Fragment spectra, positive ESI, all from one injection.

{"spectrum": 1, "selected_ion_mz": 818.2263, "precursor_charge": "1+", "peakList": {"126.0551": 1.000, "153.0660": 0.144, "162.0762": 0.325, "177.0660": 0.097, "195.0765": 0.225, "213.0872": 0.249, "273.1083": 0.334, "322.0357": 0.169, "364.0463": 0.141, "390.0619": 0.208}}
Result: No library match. No formula scored well. By mass alone: 162.0762 C6H12NO4+, 153.0660 C7H9N2O2+, 126.0551 C6H8NO2+. tR 4.0 min.

{"spectrum": 2, "selected_ion_mz": 328.2598, "precursor_charge": "1+", "peakList": {"110.0601": [0.044, "C6H8NO+"], "250.1805": [0.029, "C15H24NO2+"], "254.2229": [0.060, "C14H28N3O+"], "264.1960": [0.020, "C16H26NO2+"], "266.2592": [0.402, "C16H32N3+"], "267.2627": 0.027, "272.2221": [0.030, "C15H30NO3+"], "292.1910": 0.030, "310.2012": 0.040, "328.2597": [1.000, "C17H34N3O3+ precursor"]}}
Result: Tentative composition C17H34N3O3+. tR 4.0 min.

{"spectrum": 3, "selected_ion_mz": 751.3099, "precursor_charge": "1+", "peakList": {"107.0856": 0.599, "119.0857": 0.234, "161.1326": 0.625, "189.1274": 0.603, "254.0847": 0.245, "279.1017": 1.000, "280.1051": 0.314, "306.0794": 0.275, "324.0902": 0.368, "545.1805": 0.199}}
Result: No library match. Formula candidates: C40H51N2O8S2+ 0.17. By mass alone: 161.1326 C12H17+, 119.0857 C9H11+, 107.0856 C8H11+. tR 4.0 min.

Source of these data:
Source: Streptomyces sp.
Mass spectrometer: Q Exactive
Time: 14 days
Method: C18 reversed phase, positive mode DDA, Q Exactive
Extract: methanol
Medium: ISP-2 agar
Material: culture extract
Title: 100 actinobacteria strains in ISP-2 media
